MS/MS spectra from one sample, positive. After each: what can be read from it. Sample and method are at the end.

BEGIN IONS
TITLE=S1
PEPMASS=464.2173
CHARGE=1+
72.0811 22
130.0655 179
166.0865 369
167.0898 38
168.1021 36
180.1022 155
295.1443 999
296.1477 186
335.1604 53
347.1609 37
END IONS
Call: Likely formula C26H29N3O5 ([M+H]+, ion C26H30N3O5+). (p = 0.75). Retention time: 3.8 min.
Assigned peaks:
  130.0655 = C9H8N+
  166.0865 = C9H12NO2+
  180.1022 = C10H14NO2+
  295.1443 = C18H19N2O2+
  335.1604 = C17H23N2O5+
Chance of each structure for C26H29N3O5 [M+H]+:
  0.07 Cc1c(O)[nH]c(Cc2[nH]c(Cc3c[nH]c4ccccc34)c(C)c2CCC(=O)O)c1CCC(=O)O (in silico)
  0.06 Cc1c(O)[nH]c(Cc2[nH]c(Cc3cc4ccccc4[nH]3)c(C)c2CCC(=O)O)c1CCC(=O)O (in silico)
  0.87 not listed

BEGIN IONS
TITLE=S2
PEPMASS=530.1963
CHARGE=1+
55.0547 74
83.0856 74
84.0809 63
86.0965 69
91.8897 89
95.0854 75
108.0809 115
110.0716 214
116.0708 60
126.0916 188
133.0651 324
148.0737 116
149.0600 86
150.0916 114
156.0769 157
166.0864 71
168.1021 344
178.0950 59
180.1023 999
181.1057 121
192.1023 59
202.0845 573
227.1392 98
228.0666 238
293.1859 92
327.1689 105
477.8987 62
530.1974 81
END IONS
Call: Low-mass fragments fit 156.0769 C6H10N3O2+, 150.0916 C9H12NO+, 126.0916 C7H12NO+, 116.0708 C5H10NO2+, 110.0716 C5H8N3+, 108.0809 C7H10N+, 95.0854 C7H11+, 86.0965 C5H12N+, 84.0809 C5H10N+, 83.0856 C6H11+, 55.0547 C4H7+. Commonly read as 110.0716 (histidine immonium), though other structures fit. Candidate ion formulas, none certain: C26H32N3O7S+ (96% of fragment height). Retention time: 3.5 min.

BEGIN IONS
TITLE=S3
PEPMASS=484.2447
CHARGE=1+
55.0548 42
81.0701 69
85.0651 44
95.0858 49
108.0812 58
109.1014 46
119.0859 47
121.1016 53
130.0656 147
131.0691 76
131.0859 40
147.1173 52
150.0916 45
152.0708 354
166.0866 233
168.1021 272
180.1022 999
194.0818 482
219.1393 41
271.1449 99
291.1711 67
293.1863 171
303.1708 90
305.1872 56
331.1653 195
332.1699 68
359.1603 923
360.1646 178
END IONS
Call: Likely formula C26H33N3O6 ([M+H]+, ion C26H34N3O6+). (p = 0.81). Retention time: 3.7 min.
Assigned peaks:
  55.0548 = C4H7+
  81.0701 = C6H9+
  85.0651 = C5H9O+
  95.0858 = C7H11+
  108.0812 = C7H10N+
  109.1014 = C8H13+
  119.0859 = C9H11+
  121.1016 = C9H13+
  130.0656 = C9H8N+
  131.0859 = C10H11+
  147.1173 = C11H15+
  150.0916 = C9H12NO+
  152.0708 = C8H10NO2+
  166.0866 = C9H12NO2+
  168.1021 = C9H14NO2+
  180.1022 = C10H14NO2+
  194.0818 = C10H12NO3+
  219.1393 = C14H19O2+
  271.1449 = C16H19N2O2+
  291.1711 = C16H23N2O3+
  293.1863 = C16H25N2O3+
  303.1708 = C17H23N2O3+
  305.1872 = C17H25N2O3+
  331.1653 = C18H23N2O4+
  359.1603 = C19H23N2O5+

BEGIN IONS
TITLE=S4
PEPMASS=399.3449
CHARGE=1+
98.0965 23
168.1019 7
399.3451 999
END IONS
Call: Tentative composition C27H44NO+. What was isolated is the M+1 isotope of that ion. (p = 0.52). Retention time: 3.8 min.

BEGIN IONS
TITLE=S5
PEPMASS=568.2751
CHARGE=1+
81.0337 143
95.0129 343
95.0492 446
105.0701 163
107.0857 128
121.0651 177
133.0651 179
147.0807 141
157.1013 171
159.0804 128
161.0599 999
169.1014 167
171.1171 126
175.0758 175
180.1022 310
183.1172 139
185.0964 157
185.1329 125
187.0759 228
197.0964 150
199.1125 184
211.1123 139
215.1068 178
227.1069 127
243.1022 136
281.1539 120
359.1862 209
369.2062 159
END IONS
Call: Tentative composition C28H42NO11+. (p = 0.78). Retention time: 3.4 min.
Assigned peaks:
  81.0337 = C5H5O+
  95.0129 = C5H3O2+
  95.0492 = C6H7O+
  105.0701 = C8H9+
  107.0857 = C8H11+
  121.0651 = C8H9O+
  133.0651 = C9H9O+
  147.0807 = C10H11O+
  157.1013 = C12H13+
  159.0804 = C11H11O+
  161.0599 = C10H9O2+
  169.1014 = C13H13+
  171.1171 = C13H15+
  175.0758 = C11H11O2+
  180.1022 = C10H14NO2+
  183.1172 = C14H15+
  185.0964 = C13H13O+
  185.1329 = C14H17+
  187.0759 = C12H11O2+
  197.0964 = C14H13O+
  199.1125 = C14H15O+
  211.1123 = C15H15O+
  215.1068 = C14H15O2+
  227.1069 = C15H15O2+
  243.1022 = C15H15O3+
  281.1539 = C19H21O2+
  359.1862 = C21H27O5+
  369.2062 = C23H29O4+

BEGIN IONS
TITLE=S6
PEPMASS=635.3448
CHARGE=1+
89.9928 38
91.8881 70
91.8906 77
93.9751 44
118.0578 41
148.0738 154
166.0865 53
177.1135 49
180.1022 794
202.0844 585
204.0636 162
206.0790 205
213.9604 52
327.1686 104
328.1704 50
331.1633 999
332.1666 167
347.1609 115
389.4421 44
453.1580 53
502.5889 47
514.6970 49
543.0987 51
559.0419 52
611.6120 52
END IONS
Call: Tentative composition C33H48N4NaO7+. (p = 0.72). Retention time: 3.7 min.
Assigned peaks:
  148.0738 = C7H11NNaO+
  166.0865 = C9H12NO2+
  180.1022 = C10H14NO2+
  202.0844 = C10H13NNaO2+
  204.0636 = C9H11NNaO3+
  206.0790 = C9H13NNaO3+
  327.1686 = C17H24N2NaO3+
  331.1633 = C16H24N2NaO4+
  347.1609 = C18H23N2O5+

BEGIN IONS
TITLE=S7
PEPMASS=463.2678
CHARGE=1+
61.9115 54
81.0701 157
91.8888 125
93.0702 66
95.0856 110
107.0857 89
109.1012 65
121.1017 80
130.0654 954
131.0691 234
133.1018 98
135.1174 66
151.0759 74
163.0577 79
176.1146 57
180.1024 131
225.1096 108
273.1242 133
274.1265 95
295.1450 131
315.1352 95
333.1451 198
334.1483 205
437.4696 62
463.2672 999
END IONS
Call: Low-mass fragments fit 151.0759 C9H11O2+, 135.1174 C10H15+, 133.1018 C10H13+, 130.0654 C9H8N+, 121.1017 C9H13+, 109.1012 C8H13+, 107.0857 C8H11+, 95.0856 C7H11+, 93.0702 C7H9+, 81.0701 C6H9+. Commonly read as 130.0654 (indole methylene), though other structures fit. Retention time: 4.0 min.

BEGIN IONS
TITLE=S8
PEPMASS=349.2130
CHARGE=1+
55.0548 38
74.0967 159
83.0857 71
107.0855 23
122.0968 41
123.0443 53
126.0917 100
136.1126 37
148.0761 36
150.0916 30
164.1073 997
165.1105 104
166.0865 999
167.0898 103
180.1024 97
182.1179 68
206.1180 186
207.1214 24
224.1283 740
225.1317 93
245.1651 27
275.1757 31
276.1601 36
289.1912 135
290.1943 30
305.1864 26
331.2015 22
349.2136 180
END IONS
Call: Mass differences fit C2H4O2 to 289.1912. Candidate ion formulas, none certain: C19H29N2O4+ (87% of fragment height). The first would be C19H28N2O4 as [M+H]+. If C19H29N2O4+: fragments: 289.1912 C17H25N2O2+, 224.1283 C12H18NO3+, 206.1180 C12H16NO2+, 182.1179 C10H16NO2+, 180.1024 C10H14NO2+, 166.0865 C9H12NO2+, 164.1073 C10H14NO+, 126.0917 C7H12NO+, 123.0443 C7H7O2+, 122.0968 C8H12N+, 83.0857 C6H11+, 74.0967 C4H12N+. Retention time: 3.5 min.

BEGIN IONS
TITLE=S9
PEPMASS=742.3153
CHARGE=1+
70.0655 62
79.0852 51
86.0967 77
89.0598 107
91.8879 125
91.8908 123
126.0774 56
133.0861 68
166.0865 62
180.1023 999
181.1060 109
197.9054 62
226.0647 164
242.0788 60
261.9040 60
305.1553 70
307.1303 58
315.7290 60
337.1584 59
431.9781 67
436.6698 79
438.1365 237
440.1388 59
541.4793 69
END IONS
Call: Low-mass fragments fit 133.0861 C6H13O3+, 89.0598 C4H9O2+, 86.0967 C5H12N+, 70.0655 C4H8N+. Retention time: 3.5 min.

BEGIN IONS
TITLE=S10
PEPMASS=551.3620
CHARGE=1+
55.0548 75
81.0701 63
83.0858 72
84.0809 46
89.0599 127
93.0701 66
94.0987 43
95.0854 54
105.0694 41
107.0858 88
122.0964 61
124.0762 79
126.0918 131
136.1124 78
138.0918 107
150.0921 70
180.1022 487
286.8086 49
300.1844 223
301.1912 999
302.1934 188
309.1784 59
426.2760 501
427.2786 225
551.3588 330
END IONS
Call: Tentative composition C32H47N4O4+. (p = 0.50). Retention time: 3.7 min.
Assigned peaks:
  55.0548 = C4H7+
  81.0701 = C6H9+
  83.0858 = C6H11+
  84.0809 = C5H10N+
  93.0701 = C7H9+
  95.0854 = C7H11+
  105.0694 = C8H9+
  107.0858 = C8H11+
  122.0964 = C8H12N+
  124.0762 = C7H10NO+
  126.0918 = C7H12NO+
  136.1124 = C9H14N+
  138.0918 = C8H12NO+
  150.0921 = C9H12NO+
  180.1022 = C10H14NO2+
  300.1844 = C18H24N2O2+•
  301.1912 = C18H25N2O2+
  426.2760 = C25H36N3O3+
  551.3588 = C32H47N4O4+ (precursor)

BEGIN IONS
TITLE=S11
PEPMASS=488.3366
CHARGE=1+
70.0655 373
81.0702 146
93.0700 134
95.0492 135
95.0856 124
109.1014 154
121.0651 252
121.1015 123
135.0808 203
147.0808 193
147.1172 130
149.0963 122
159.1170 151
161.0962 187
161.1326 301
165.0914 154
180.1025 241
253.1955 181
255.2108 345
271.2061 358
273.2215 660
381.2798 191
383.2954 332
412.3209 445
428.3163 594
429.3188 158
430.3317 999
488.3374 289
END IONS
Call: [M+H]+ of C29H45NO5; a weak lead is CC(=O)OC1CCC2(C)C(CCC3C2CCC2(C)C3CC3OC4(OCC(C)CC4=NO)C(C)C32)C1 or something close to it. (p = 0.50). Retention time: 3.7 min.
Assigned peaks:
  70.0655 = C4H8N+
  81.0702 = C6H9+
  93.0700 = C7H9+
  95.0492 = C6H7O+
  95.0856 = C7H11+
  109.1014 = C8H13+
  121.0651 = C8H9O+
  121.1015 = C9H13+
  135.0808 = C9H11O+
  147.0808 = C10H11O+
  147.1172 = C11H15+
  149.0963 = C10H13O+
  159.1170 = C12H15+
  161.0962 = C11H13O+
  161.1326 = C12H17+
  165.0914 = C10H13O2+
  180.1025 = C10H14NO2+
  253.1955 = C19H25+
  255.2108 = C19H27+
  271.2061 = C19H27O+
  273.2215 = C19H29O+
  381.2798 = C26H37O2+
  383.2954 = C26H39O2+
  412.3209 = C27H42NO2+
  428.3163 = C27H42NO3+
  430.3317 = C27H44NO3+
  488.3374 = C29H46NO5+ (precursor)
Chance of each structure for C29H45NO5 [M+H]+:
  0.16 CC(=O)OC1CCC2(C)C(CCC3C2CCC2(C)C3CC3OC4(OCC(C)CC4=NO)C(C)C32)C1
  0.04 CC(=O)OC1CCC2(C)C(CCC3C2CCC2(C)C3CC3OC4(CC(C)CO4)C(=NO)C(C)C32)C1
  0.80 not listed

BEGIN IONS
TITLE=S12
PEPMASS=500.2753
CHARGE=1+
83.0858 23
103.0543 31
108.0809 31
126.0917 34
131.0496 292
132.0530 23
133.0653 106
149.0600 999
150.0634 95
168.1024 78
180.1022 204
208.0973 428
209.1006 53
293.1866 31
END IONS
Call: Tentative composition C27H38N3O6+. (p = 0.59). Retention time: 3.5 min.
Assigned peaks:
  131.0496 = C9H7O+
  133.0653 = C9H9O+
  149.0600 = C9H9O2+
  168.1024 = C9H14NO2+
  180.1022 = C10H14NO2+
  208.0973 = C11H14NO3+

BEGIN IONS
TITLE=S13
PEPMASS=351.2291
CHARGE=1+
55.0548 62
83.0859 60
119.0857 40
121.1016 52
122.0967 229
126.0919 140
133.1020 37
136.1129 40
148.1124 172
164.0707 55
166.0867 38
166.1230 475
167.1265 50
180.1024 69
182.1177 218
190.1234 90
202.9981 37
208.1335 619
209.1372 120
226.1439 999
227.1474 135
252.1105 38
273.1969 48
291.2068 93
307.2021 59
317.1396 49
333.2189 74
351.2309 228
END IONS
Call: Candidate ion formulas, none certain: C19H31N2O4+ (85% of fragment height). The first would be C19H30N2O4 as [M+H]+. If C19H31N2O4+: fragment formulas: 333.2189 C19H29N2O3+, 307.2021 C17H27N2O3+, 291.2068 C17H27N2O2+, 273.1969 C17H25N2O+, 226.1439 C12H20NO3+, 208.1335 C12H18NO2+, 190.1234 C12H16NO+, 182.1177 C10H16NO2+, 180.1024 C10H14NO2+, 166.1230 C10H16NO+, 164.0707 C9H10NO2+, 148.1124 C10H14N+, 136.1129 C9H14N+, 126.0919 C7H12NO+, 122.0967 C8H12N+, 121.1016 C9H13+, 119.0857 C9H11+, 83.0859 C6H11+, 55.0548 C4H7+. Retention time: 3.4 min.

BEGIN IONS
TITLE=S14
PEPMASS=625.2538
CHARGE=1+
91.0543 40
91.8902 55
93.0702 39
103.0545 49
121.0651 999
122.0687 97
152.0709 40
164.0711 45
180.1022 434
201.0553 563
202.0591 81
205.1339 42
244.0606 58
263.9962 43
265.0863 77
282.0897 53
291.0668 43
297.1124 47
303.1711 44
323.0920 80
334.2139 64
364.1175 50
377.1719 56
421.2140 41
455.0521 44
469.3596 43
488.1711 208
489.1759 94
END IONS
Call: Tentative composition C36H37N2O8+. (p = 0.53). Retention time: 3.6 min.
Assigned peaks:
  91.0543 = C7H7+
  103.0545 = C8H7+
  121.0651 = C8H9O+
  152.0709 = C8H10NO2+
  164.0711 = C9H10NO2+
  180.1022 = C10H14NO2+
  201.0553 = C12H9O3+
  205.1339 = C12H17N2O+
  244.0606 = C13H10NO4+
  265.0863 = C17H13O3+
  291.0668 = C18H11O4+
  297.1124 = C18H17O4+
  303.1711 = C17H23N2O3+
  323.0920 = C19H15O5+
  364.1175 = C21H18NO5+
  377.1719 = C19H25N2O6+
  421.2140 = C25H29N2O4+
  488.1711 = C28H26NO7+
Chance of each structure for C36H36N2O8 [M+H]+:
  0.07 Grossamide or its isomer, COc1cc(C2Oc3c(OC)cc(C=CC(=O)NCCc4ccc(O)cc4)cc3C2C(=O)NCCc2ccc(O)cc2)ccc1O
  0.07 Cannabisin D, COc1cc(C2c3cc(O)c(OC)cc3C=C(C(=O)NCCc3ccc(O)cc3)C2C(=O)NCCc2ccc(O)cc2)ccc1O
  0.06 COc1cc(C=C(Oc2ccc(C=CC(=O)NCCc3ccc(O)cc3)cc2OC)C(=O)NCCc2ccc(O)cc2)ccc1O
  0.80 not listed

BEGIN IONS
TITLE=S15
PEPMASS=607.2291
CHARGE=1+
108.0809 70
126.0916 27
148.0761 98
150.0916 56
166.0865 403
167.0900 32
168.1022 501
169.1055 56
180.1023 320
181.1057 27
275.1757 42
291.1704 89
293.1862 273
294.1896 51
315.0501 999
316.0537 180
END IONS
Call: Low-mass fragments fit 150.0916 C9H12NO+, 108.0809 C7H10N+. Candidate ion formulas, none certain: C32H35N2O10+ (88% of fragment height). Retention time: 3.9 min.

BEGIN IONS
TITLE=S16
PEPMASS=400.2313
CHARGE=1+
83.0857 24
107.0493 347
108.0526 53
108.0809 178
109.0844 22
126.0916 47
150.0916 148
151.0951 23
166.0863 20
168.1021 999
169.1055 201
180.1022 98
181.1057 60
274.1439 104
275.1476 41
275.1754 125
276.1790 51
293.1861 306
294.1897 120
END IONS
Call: Tentative composition C23H31N2O4+. What was isolated is the M+1 isotope of that ion. (p = 0.63). Retention time: 3.8 min.

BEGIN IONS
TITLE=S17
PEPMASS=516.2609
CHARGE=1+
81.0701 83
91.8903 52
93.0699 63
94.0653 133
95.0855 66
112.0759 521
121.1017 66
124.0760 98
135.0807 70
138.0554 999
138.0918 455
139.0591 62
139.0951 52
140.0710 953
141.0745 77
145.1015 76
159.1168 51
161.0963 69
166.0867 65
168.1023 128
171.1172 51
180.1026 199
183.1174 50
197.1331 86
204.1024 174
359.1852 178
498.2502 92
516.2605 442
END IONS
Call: Candidate ion formulas, none certain: C28H38NO8+ (97% of fragment height). If C28H38NO8+: main product ions: 498.2502 C28H36NO7+, 359.1852 C21H27O5+, 204.1024 C12H14NO2+, 197.1331 C15H17+, 183.1174 C14H15+, 180.1026 C10H14NO2+, 171.1172 C13H15+, 168.1023 C9H14NO2+, 166.0867 C9H12NO2+, 161.0963 C11H13O+, 159.1168 C12H15+, 145.1015 C11H13+, 140.0710 C7H10NO2+, 138.0918 C8H12NO+, 138.0554 C7H8NO2+, 135.0807 C9H11O+, 124.0760 C7H10NO+, 121.1017 C9H13+, 112.0759 C6H10NO+, 95.0855 C7H11+, 94.0653 C6H8N+, 93.0699 C7H9+, 81.0701 C6H9+. Retention time: 3.6 min.

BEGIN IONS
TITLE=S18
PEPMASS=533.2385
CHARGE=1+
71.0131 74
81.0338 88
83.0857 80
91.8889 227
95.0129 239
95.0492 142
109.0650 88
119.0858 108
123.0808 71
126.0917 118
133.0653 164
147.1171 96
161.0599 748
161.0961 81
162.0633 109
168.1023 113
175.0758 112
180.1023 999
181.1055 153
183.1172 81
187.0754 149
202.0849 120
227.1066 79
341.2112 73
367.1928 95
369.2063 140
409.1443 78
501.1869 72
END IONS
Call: Tentative composition C28H37O10+. (p = 0.64). Retention time: 3.4 min.
Assigned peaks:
  71.0131 = C3H3O2+
  81.0338 = C5H5O+
  83.0857 = C6H11+
  95.0129 = C5H3O2+
  95.0492 = C6H7O+
  109.0650 = C7H9O+
  119.0858 = C9H11+
  123.0808 = C8H11O+
  133.0653 = C9H9O+
  147.1171 = C11H15+
  161.0599 = C10H9O2+
  161.0961 = C11H13O+
  175.0758 = C11H11O2+
  183.1172 = C14H15+
  187.0754 = C12H11O2+
  227.1066 = C15H15O2+
  341.2112 = C22H29O3+
  369.2063 = C23H29O4+
Chance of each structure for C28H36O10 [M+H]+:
  0.39 Nomilinic acid, CC(=O)OC(CC(=O)O)C1(C)C(C(C)(C)O)CC(=O)C2(C)C1CCC1(C)C(c3ccoc3)OC(=O)C3OC312
  0.04 CC(=O)OC(C)(C)C1C(=O)CC2(C)C(CCC3(C)C(c4ccoc4)OC(=O)C4OC432)C1(C)C(O)CC(=O)O
  0.03 CC(=O)OC1CC(=O)OCC12C(C(C)(C)O)CC(O)C1(C)C2CCC2(C)C(c3ccoc3)OC(=O)C3OC321
  0.54 not listed

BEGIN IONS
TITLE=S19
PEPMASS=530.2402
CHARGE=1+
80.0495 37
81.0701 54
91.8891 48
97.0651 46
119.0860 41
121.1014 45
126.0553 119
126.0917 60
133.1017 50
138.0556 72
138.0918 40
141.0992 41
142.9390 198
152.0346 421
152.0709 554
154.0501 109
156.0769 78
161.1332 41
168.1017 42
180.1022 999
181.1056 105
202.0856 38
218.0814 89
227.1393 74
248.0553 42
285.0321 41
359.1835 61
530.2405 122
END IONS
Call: Low-mass fragments fit 156.0769 C6H10N3O2+, 154.0501 C7H8NO3+, 152.0709 C8H10NO2+, 138.0556 C7H8NO2+, 126.0917 C7H12NO+, 126.0553 C6H8NO2+, 81.0701 C6H9+. Candidate ion formulas, none certain: C29H32N5O5+ (90% of fragment height). Retention time: 3.7 min.

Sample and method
Species: Homo sapiens
Mass spectrometer: Q Exactive
Preparation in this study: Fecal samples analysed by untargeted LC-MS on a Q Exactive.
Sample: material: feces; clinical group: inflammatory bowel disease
Data set: IBD Stool Samples Metabolomics
Tags: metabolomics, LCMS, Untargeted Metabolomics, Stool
